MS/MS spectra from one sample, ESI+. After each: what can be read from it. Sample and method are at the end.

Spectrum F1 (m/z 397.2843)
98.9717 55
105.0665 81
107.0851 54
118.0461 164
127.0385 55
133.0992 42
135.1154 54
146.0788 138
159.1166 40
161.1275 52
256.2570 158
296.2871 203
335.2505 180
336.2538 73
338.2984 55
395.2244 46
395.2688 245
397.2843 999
Small ions: 135.1154 C10H15+, 127.0385 C6H7O3+, 107.0851 C8H11+. RT 6.9 min.

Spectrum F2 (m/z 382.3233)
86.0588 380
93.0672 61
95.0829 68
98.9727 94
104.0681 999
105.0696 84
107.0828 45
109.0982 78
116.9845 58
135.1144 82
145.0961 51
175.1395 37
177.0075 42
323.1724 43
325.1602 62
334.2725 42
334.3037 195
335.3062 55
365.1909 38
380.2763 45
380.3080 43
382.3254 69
Small ions: 145.0961 C6H13N2O2+, 86.0588 C4H8NO+. RT 6.9 min.

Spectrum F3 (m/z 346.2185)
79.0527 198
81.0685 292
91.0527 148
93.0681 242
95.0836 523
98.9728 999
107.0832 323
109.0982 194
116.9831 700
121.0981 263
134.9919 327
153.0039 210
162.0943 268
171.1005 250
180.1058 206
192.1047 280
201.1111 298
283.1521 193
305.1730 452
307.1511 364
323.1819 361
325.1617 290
Small ions: 81.0685 C6H9+. RT 6.9 min.

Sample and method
Source given for the study: food metagenome
Acquired on: maXis
Material: food and beverage
Extract: ethanol
Method: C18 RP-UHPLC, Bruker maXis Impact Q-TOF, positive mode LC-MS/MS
Title: Global Foodomics dataset 3500
Accession: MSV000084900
